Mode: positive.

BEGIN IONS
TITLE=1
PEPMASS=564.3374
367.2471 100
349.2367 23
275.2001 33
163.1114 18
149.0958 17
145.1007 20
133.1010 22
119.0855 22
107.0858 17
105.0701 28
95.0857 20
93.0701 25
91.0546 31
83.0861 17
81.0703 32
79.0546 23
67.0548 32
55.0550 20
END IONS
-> A weak lead: MGMG 18:3;O2, C27H46O11, [M+NH4]+. Estimated probability 0.51. Energy setting: 27.5.
Peaks:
- 367.2471 C21H35O5+ (C6H15NO6 lost)
- 275.2001 C18H27O2+
- 163.1114 C11H15O+
- 149.0958 C10H13O+
- 145.1007 C11H13+
- 133.1010 C10H13+
- 119.0855 C9H11+
- 107.0858 C8H11+
- 105.0701 C8H9+
- 95.0857 C7H11+
- 93.0701 C7H9+
- 91.0546 C7H7+
- 83.0861 C6H11+
- 81.0703 C6H9+
- 79.0546 C6H7+
- 67.0548 C5H7+
- 55.0550 C4H7+

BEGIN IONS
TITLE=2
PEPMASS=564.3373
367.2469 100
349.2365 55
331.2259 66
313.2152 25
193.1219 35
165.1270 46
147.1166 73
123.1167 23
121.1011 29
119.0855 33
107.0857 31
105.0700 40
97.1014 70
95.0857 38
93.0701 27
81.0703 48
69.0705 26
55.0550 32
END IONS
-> Low-mass fragments fit 147.1166 C11H15+, 123.1167 C9H15+, 121.1011 C9H13+, 119.0855 C9H11+, 107.0857 C8H11+, 105.0700 C8H9+, 97.1014 C7H13+, 95.0857 C7H11+, 93.0701 C7H9+, 81.0703 C6H9+, 69.0705 C5H9+, 55.0550 C4H7+. No confident formula. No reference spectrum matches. Energy setting: 27.5.

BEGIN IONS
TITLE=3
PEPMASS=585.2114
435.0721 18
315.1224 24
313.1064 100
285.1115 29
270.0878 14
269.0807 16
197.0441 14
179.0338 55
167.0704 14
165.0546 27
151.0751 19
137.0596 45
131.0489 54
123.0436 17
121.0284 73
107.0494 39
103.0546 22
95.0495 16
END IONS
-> Tentative formulas, best first: C34H33O9+ (100% of fragment height); C22H37N2O16+ (100% of fragment height). Assuming C34H33O9+: peaks explained: 435.0721 C23H15O9+, 315.1224 C18H19O5+, 313.1064 C18H17O5+, 285.1115 C17H17O4+, 269.0807 C16H13O4+, 197.0441 C9H9O5+, 179.0338 C9H7O4+, 167.0704 C9H11O3+, 165.0546 C9H9O3+, 151.0751 C9H11O2+, 137.0596 C8H9O2+, 131.0489 C9H7O+, 123.0436 C7H7O2+, 121.0284 C7H5O2+, 107.0494 C7H7O+, 103.0546 C8H7+, 95.0495 C6H7O+. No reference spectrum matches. Energy setting: 27.5.

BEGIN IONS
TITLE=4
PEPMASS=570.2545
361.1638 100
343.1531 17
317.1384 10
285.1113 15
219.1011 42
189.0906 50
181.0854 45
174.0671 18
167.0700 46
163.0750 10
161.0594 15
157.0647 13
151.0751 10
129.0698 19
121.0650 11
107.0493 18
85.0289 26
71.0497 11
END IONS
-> [M+NH4]+ of C27H36O12; a weak lead is COc1cc(C2Oc3c(OC)cc(CCCO)cc3C2COC2OC(CO)C(O)C(O)C2O)cc(OC)c1O or something close to it. Likely class: 2-arylbenzofuran flavonoids. Estimated probability 0.52. Energy setting: 27.5.
Structure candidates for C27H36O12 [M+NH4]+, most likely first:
- COc1cc(C2Oc3c(OC)cc(CCCO)cc3C2COC2OC(CO)C(O)C(O)C2O)cc(OC)c1O: 0.29
- other: 0.71
Peaks:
- 361.1638 C20H25O6+
- 343.1531 C20H23O5+
- 317.1384 C18H21O5+
- 285.1113 C17H17O4+
- 219.1011 C13H15O3+
- 189.0906 C12H13O2+
- 181.0854 C10H13O3+
- 174.0671 C11H10O2+•
- 167.0700 C9H11O3+
- 163.0750 C10H11O2+
- 161.0594 C10H9O2+
- 157.0647 C11H9O+
- 151.0751 C9H11O2+
- 129.0698 C10H9+
- 121.0650 C8H9O+
- 107.0493 C7H7O+
- 85.0289 C4H5O2+
- 71.0497 C4H7O+

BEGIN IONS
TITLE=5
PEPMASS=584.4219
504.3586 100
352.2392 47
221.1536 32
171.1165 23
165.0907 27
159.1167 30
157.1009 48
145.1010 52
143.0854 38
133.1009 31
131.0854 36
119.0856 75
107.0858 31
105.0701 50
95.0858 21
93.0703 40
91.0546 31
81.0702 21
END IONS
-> Low-mass fragments fit 171.1165 C13H15+, 159.1167 C12H15+, 157.1009 C12H13+, 145.1010 C11H13+, 143.0854 C11H11+, 133.1009 C10H13+, 131.0854 C10H11+, 119.0856 C9H11+, 107.0858 C8H11+, 105.0701 C8H9+, 95.0858 C7H11+, 93.0703 C7H9+, 91.0546 C7H7+, 81.0702 C6H9+. Possible markers: 91.0546 (benzyl or tropylium). Tentative formulas, best first: C36H59NO3P+ (100% of fragment height). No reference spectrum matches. Energy setting: 27.5.

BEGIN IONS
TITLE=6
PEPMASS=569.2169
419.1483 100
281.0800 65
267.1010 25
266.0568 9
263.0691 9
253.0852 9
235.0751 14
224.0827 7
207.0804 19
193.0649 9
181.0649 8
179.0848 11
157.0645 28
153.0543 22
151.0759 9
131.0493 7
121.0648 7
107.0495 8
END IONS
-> Likely formula C34H32O8 ([M+H]+, ion C34H33O8+). Estimated probability 0.78. Energy setting: 27.5.
Peaks:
- 419.1483 C25H23O6+ (C9H10O2 lost)
- 281.0800 C17H13O4+
- 267.1010 C17H15O3+
- 253.0852 C16H13O3+
- 235.0751 C16H11O2+
- 207.0804 C15H11O+
- 193.0649 C14H9O+
- 181.0649 C13H9O+
- 179.0848 C14H11+
- 157.0645 C11H9O+
- 153.0543 C8H9O3+
- 151.0759 C9H11O2+
- 131.0493 C9H7O+
- 121.0648 C8H9O+
- 107.0495 C7H7O+

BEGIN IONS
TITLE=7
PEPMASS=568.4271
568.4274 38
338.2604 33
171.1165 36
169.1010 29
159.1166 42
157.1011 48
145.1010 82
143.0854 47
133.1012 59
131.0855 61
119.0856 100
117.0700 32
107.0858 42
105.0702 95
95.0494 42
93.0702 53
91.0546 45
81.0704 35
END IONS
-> Low-mass fragments fit 171.1165 C13H15+, 169.1010 C13H13+, 159.1166 C12H15+, 157.1011 C12H13+, 145.1010 C11H13+, 143.0854 C11H11+, 133.1012 C10H13+, 131.0855 C10H11+, 119.0856 C9H11+, 117.0700 C9H9+, 107.0858 C8H11+, 105.0702 C8H9+, 95.0494 C6H7O+, 93.0702 C7H9+, 91.0546 C7H7+, 81.0704 C6H9+. Possible markers: 91.0546 (benzyl or tropylium). Tentative formulas, best first: C36H59NO2P+ (100% of fragment height). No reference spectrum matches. Energy setting: 27.5.

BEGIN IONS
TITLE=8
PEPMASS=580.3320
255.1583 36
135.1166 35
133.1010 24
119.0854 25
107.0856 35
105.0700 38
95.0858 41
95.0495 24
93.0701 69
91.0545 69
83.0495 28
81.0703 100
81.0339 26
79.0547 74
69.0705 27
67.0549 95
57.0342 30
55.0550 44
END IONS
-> Tentative formulas, best first: C27H50NO12+ (100% of fragment height). Top candidate: [M+NH4]+ of C27H46O12. Assuming C27H50NO12+: main product ions: 255.1583 C14H23O4+, 135.1166 C10H15+, 133.1010 C10H13+, 119.0854 C9H11+, 107.0856 C8H11+, 105.0700 C8H9+, 95.0858 C7H11+, 95.0495 C6H7O+, 93.0701 C7H9+, 91.0545 C7H7+, 83.0495 C5H7O+, 81.0703 C6H9+, 81.0339 C5H5O+, 79.0547 C6H7+, 69.0705 C5H9+, 67.0549 C5H7+, 57.0342 C3H5O+, 55.0550 C4H7+. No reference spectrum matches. Energy setting: 27.5.

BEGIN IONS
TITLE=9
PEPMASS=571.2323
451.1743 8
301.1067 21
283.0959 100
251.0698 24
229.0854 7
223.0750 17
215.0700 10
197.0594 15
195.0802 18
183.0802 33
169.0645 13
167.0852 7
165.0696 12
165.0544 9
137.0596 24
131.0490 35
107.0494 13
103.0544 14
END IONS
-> Tentative formulas, best first: C34H35O8+ (100% of fragment height). Top candidate: [M+H]+ of C34H34O8. Assuming C34H35O8+: assigned ions: 451.1743 C26H27O7+, 301.1067 C17H17O5+, 283.0959 C17H15O4+, 251.0698 C16H11O3+, 229.0854 C14H13O3+, 223.0750 C15H11O2+, 215.0700 C13H11O3+, 197.0594 C13H9O2+, 195.0802 C14H11O+, 183.0802 C13H11O+, 169.0645 C12H9O+, 167.0852 C13H11+, 165.0696 C13H9+, 165.0544 C9H9O3+, 137.0596 C8H9O2+, 131.0490 C9H7O+, 107.0494 C7H7O+, 103.0544 C8H7+. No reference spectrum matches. Energy setting: 27.5.

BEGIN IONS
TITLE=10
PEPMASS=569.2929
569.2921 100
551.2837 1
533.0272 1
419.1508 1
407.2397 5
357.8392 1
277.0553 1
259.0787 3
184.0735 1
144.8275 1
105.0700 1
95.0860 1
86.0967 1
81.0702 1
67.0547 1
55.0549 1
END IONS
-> Best ion formula, uncertain: C27H46NaO11+. Estimated probability 0.65. Energy setting: 27.5.
Peaks:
- 569.2921 C27H46NaO11+ precursor
- 551.2837 C27H44NaO10+ (H2O lost)
- 419.1508 C16H28NaO11+ (C11H18 lost)
- 407.2397 C21H36NaO6+ (C6H10O5 lost)
- 277.0553 C10H13O9+
- 259.0787 C9H16NaO7+
- 184.0735 C9H12O4+•
- 105.0700 C8H9+
- 95.0860 C7H11+
- 81.0702 C6H9+
- 67.0547 C5H7+
- 55.0549 C4H7+

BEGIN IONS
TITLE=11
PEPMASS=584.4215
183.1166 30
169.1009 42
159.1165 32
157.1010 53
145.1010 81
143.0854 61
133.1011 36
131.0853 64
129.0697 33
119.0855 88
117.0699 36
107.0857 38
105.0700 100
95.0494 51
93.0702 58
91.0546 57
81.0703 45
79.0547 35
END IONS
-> Low-mass fragments fit 169.1009 C13H13+, 159.1165 C12H15+, 157.1010 C12H13+, 145.1010 C11H13+, 143.0854 C11H11+, 133.1011 C10H13+, 131.0853 C10H11+, 129.0697 C10H9+, 119.0855 C9H11+, 117.0699 C9H9+, 107.0857 C8H11+, 105.0700 C8H9+, 95.0494 C6H7O+, 93.0702 C7H9+, 91.0546 C7H7+, 81.0703 C6H9+, 79.0547 C6H7+. Possible markers: 91.0546 (benzyl or tropylium). Tentative formulas, best first: C38H54N3O2+ (100% of fragment height). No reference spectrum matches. Energy setting: 27.5.

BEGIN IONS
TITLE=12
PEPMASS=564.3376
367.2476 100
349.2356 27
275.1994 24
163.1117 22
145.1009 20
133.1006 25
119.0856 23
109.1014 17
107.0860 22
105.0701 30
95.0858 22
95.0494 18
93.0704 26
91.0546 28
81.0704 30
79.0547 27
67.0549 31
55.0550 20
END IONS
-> A weak lead: MGMG 18:3;O2, C27H46O11, [M+NH4]+. Estimated probability 0.51. Energy setting: 27.5.
Peaks:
- 367.2476 C21H35O5+ (C6H15NO6 lost)
- 163.1117 C11H15O+
- 145.1009 C11H13+
- 133.1006 C10H13+
- 119.0856 C9H11+
- 109.1014 C8H13+
- 107.0860 C8H11+
- 105.0701 C8H9+
- 95.0858 C7H11+
- 95.0494 C6H7O+
- 93.0704 C7H9+
- 91.0546 C7H7+
- 81.0704 C6H9+
- 79.0547 C6H7+
- 67.0549 C5H7+
- 55.0550 C4H7+

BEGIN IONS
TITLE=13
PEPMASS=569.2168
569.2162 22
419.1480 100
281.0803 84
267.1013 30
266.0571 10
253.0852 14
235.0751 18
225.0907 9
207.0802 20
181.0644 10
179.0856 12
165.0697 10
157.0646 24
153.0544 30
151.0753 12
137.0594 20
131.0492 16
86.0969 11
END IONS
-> Low-mass fragments fit 86.0969 C5H12N+. Tentative formulas, best first: C32H35ClN2NaO4+ (100% of fragment height). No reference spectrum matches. Energy setting: 27.5.

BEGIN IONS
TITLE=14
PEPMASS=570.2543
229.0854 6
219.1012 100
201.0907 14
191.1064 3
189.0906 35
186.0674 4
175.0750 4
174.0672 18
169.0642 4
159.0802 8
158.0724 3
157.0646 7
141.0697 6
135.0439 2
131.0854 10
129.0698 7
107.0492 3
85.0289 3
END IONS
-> [M+NH4]+ of C27H36O12; a weak lead is COc1cc2c(cc1O)C(c1cc(OC)c(O)c(OC)c1)C(CO)C(COC1OC(CO)C(O)C(O)C1O)C2 or something close to it. Estimated probability 0.52. Energy setting: 27.5.
Structure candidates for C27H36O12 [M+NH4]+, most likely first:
- 5'-Methoxyisolariciresinol 3alpha-O-beta-glucopyranoside, COc1cc2c(cc1O)C(c1cc(OC)c(O)c(OC)c1)C(COC1OC(CO)C(O)C(O)C1O)C(CO)C2: 0.07
- COc1cc2c(cc1O)C(c1cc(OC)c(O)c(OC)c1)C(CO)C(COC1OC(CO)C(O)C(O)C1O)C2: 0.06
- other: 0.87
Peaks:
- 229.0854 C14H13O3+
- 219.1012 C13H15O3+
- 201.0907 C13H13O2+
- 189.0906 C12H13O2+
- 175.0750 C11H11O2+
- 174.0672 C11H10O2+•
- 159.0802 C11H11O+
- 157.0646 C11H9O+
- 141.0697 C11H9+
- 131.0854 C10H11+
- 129.0698 C10H9+

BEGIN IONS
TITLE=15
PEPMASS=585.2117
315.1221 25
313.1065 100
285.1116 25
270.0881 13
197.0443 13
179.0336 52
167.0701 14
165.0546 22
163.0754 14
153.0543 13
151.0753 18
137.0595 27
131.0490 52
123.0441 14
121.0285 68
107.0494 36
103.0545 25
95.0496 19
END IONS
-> Tentative formulas, best first: C34H33O9+ (100% of fragment height); C22H37N2O16+ (100% of fragment height). Assuming C34H33O9+: assigned ions: 315.1221 C18H19O5+, 313.1065 C18H17O5+, 285.1116 C17H17O4+, 197.0443 C9H9O5+, 179.0336 C9H7O4+, 167.0701 C9H11O3+, 165.0546 C9H9O3+, 163.0754 C10H11O2+, 153.0543 C8H9O3+, 151.0753 C9H11O2+, 137.0595 C8H9O2+, 131.0490 C9H7O+, 123.0441 C7H7O2+, 121.0285 C7H5O2+, 107.0494 C7H7O+, 103.0545 C8H7+, 95.0496 C6H7O+. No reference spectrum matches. Energy setting: 27.5.

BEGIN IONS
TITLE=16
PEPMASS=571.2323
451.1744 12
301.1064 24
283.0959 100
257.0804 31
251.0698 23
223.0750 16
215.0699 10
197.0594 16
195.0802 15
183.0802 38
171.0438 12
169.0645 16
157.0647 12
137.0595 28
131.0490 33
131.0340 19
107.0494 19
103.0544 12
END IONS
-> Tentative formulas, best first: C34H35O8+ (100% of fragment height). Top candidate: [M+H]+ of C34H34O8. Assuming C34H35O8+: main product ions: 451.1744 C26H27O7+, 301.1064 C17H17O5+, 283.0959 C17H15O4+, 257.0804 C15H13O4+, 251.0698 C16H11O3+, 223.0750 C15H11O2+, 215.0699 C13H11O3+, 197.0594 C13H9O2+, 195.0802 C14H11O+, 183.0802 C13H11O+, 171.0438 C11H7O2+, 169.0645 C12H9O+, 157.0647 C11H9O+, 137.0595 C8H9O2+, 131.0490 C9H7O+, 131.0340 C5H7O4+, 107.0494 C7H7O+, 103.0544 C8H7+. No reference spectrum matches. Energy setting: 27.5.

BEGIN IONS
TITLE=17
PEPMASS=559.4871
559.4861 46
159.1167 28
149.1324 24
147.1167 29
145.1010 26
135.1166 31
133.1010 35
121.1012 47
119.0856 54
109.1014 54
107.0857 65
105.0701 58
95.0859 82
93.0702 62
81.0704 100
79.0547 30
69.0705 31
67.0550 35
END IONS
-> Tentative formulas, best first: C40H63O+ (97% of fragment height). Top candidate: [M+H]+ of C40H62O. Assuming C40H63O+: assigned ions: 159.1167 C12H15+, 149.1324 C11H17+, 147.1167 C11H15+, 145.1010 C11H13+, 135.1166 C10H15+, 133.1010 C10H13+, 121.1012 C9H13+, 119.0856 C9H11+, 109.1014 C8H13+, 107.0857 C8H11+, 105.0701 C8H9+, 95.0859 C7H11+, 93.0702 C7H9+, 81.0704 C6H9+, 79.0547 C6H7+, 69.0705 C5H9+, 67.0550 C5H7+. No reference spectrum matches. Energy setting: 27.5.

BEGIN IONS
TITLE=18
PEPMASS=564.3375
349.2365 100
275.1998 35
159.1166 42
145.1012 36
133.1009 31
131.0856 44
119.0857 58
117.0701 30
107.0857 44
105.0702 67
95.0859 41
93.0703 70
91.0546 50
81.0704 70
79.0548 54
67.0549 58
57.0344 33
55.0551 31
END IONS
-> Likely formula C27H46O11 ([M+NH4]+, ion C27H50NO11+). Estimated probability 0.93. Energy setting: 27.5.
Peaks:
- 275.1998 C18H27O2+
- 159.1166 C12H15+
- 145.1012 C11H13+
- 133.1009 C10H13+
- 131.0856 C10H11+
- 119.0857 C9H11+
- 117.0701 C9H9+
- 107.0857 C8H11+
- 105.0702 C8H9+
- 95.0859 C7H11+
- 93.0703 C7H9+
- 91.0546 C7H7+
- 81.0704 C6H9+
- 79.0548 C6H7+
- 67.0549 C5H7+
- 57.0344 C3H5O+
- 55.0551 C4H7+

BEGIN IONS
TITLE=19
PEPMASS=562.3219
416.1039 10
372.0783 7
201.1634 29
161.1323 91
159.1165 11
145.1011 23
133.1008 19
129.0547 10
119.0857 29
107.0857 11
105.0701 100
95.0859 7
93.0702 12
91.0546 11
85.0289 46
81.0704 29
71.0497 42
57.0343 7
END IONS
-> Likely formula C27H44O11 ([M+NH4]+, ion C27H48NO11+). Estimated probability 0.76. Energy setting: 27.5.
Peaks:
- 201.1634 C15H21+
- 161.1323 C12H17+
- 159.1165 C12H15+
- 145.1011 C11H13+
- 133.1008 C10H13+
- 129.0547 C6H9O3+
- 119.0857 C9H11+
- 107.0857 C8H11+
- 105.0701 C8H9+
- 95.0859 C7H11+
- 93.0702 C7H9+
- 91.0546 C7H7+
- 85.0289 C4H5O2+
- 81.0704 C6H9+
- 71.0497 C4H7O+
- 57.0343 C3H5O+

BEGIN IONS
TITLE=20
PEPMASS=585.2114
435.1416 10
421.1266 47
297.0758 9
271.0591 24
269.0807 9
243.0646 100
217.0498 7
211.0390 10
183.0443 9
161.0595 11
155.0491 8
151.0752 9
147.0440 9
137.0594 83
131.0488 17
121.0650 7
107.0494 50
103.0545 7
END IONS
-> Best ion formula, uncertain: C34H33O9+. Estimated probability 0.58. Energy setting: 27.5.
Structure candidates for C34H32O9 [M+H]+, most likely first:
- Aspergilol B, CCCCCC(c1c(C)cc(O)cc1O)c1c(O)cc2c(c1O)C(=O)c1c(O)cc(Oc3cc(C)cc(O)c3)cc1C2=O: 0.21
- other: 0.79
Peaks:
- 421.1266 C24H21O7+ (C10H12O2 lost)
- 297.0758 C17H13O5+
- 271.0591 C15H11O5+
- 269.0807 C16H13O4+
- 243.0646 C14H11O4+
- 217.0498 C12H9O4+
- 211.0390 C13H7O3+
- 183.0443 C12H7O2+
- 161.0595 C10H9O2+
- 155.0491 C11H7O+
- 151.0752 C9H11O2+
- 147.0440 C9H7O2+
- 137.0594 C8H9O2+
- 131.0488 C9H7O+
- 121.0650 C8H9O+
- 107.0494 C7H7O+
- 103.0545 C8H7+

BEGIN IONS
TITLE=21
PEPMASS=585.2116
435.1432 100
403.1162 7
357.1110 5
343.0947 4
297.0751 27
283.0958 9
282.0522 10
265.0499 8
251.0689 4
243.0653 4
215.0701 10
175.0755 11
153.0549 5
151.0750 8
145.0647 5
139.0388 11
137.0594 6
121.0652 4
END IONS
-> Tentative formulas, best first: C34H33O9+ (93% of fragment height). Assuming C34H33O9+: main product ions: 435.1432 C25H23O7+, 403.1162 C24H19O6+, 357.1110 C23H17O4+, 297.0751 C17H13O5+, 283.0958 C17H15O4+, 265.0499 C16H9O4+, 243.0653 C14H11O4+, 215.0701 C13H11O3+, 175.0755 C11H11O2+, 153.0549 C8H9O3+, 151.0750 C9H11O2+, 145.0647 C10H9O+, 139.0388 C7H7O3+, 137.0594 C8H9O2+, 121.0652 C8H9O+. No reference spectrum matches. Energy setting: 27.5.

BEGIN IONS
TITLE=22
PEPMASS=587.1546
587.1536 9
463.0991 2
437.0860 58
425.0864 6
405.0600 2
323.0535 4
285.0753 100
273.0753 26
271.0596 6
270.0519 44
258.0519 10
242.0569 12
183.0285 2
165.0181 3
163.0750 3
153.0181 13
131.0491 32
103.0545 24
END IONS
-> Likely formula C32H26O11 ([M+H]+, ion C32H27O11+). Estimated probability 0.82. Energy setting: 27.5.
Peaks:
- 587.1536 C32H27O11+ precursor
- 437.0860 C23H17O9+ (C9H10O2 lost)
- 425.0864 C22H17O9+ (C10H10O2 lost)
- 285.0753 C16H13O5+
- 273.0753 C15H13O5+
- 271.0596 C15H11O5+
- 270.0519 C15H10O5+•
- 242.0569 C14H10O4+•
- 153.0181 C7H5O4+
- 131.0491 C9H7O+
- 103.0545 C8H7+

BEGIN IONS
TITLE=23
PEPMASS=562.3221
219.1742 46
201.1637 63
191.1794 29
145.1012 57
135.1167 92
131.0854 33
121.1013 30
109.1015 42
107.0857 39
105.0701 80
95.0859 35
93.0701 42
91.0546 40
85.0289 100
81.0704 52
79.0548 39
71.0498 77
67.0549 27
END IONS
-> Best ion formula, uncertain: C27H48NO11+. Estimated probability 0.61. Energy setting: 27.5.
Peaks:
- 219.1742 C15H23O+
- 201.1637 C15H21+
- 191.1794 C14H23+
- 145.1012 C11H13+
- 135.1167 C10H15+
- 131.0854 C10H11+
- 121.1013 C9H13+
- 109.1015 C8H13+
- 107.0857 C8H11+
- 105.0701 C8H9+
- 95.0859 C7H11+
- 93.0701 C7H9+
- 91.0546 C7H7+
- 85.0289 C4H5O2+
- 81.0704 C6H9+
- 79.0548 C6H7+
- 71.0498 C4H7O+
- 67.0549 C5H7+

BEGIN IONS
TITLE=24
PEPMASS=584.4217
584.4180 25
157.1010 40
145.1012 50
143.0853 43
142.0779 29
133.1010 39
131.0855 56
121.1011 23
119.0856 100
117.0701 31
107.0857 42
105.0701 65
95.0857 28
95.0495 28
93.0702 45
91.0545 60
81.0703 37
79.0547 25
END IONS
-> Low-mass fragments fit 157.1010 C12H13+, 145.1012 C11H13+, 143.0853 C11H11+, 133.1010 C10H13+, 131.0855 C10H11+, 121.1011 C9H13+, 119.0856 C9H11+, 117.0701 C9H9+, 107.0857 C8H11+, 105.0701 C8H9+, 95.0857 C7H11+, 95.0495 C6H7O+, 93.0702 C7H9+, 91.0545 C7H7+, 81.0703 C6H9+, 79.0547 C6H7+. Possible markers: 91.0545 (benzyl or tropylium). Tentative formulas, best first: C36H59NO3P+ (100% of fragment height). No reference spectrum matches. Energy setting: 27.5.

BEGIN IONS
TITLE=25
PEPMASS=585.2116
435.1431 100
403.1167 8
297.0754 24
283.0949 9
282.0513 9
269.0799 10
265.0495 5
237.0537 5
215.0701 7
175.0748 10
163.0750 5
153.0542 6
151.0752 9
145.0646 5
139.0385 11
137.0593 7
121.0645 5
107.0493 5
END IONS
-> Tentative formulas, best first: C34H33O9+ (91% of fragment height). Assuming C34H33O9+: peaks explained: 435.1431 C25H23O7+, 403.1167 C24H19O6+, 297.0754 C17H13O5+, 269.0799 C16H13O4+, 265.0495 C16H9O4+, 215.0701 C13H11O3+, 175.0748 C11H11O2+, 163.0750 C10H11O2+, 153.0542 C8H9O3+, 151.0752 C9H11O2+, 145.0646 C10H9O+, 139.0385 C7H7O3+, 137.0593 C8H9O2+, 121.0645 C8H9O+, 107.0493 C7H7O+. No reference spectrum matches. Energy setting: 27.5.

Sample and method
Study organism: Cercis glabra
Acquired on: Q Exactive
Study: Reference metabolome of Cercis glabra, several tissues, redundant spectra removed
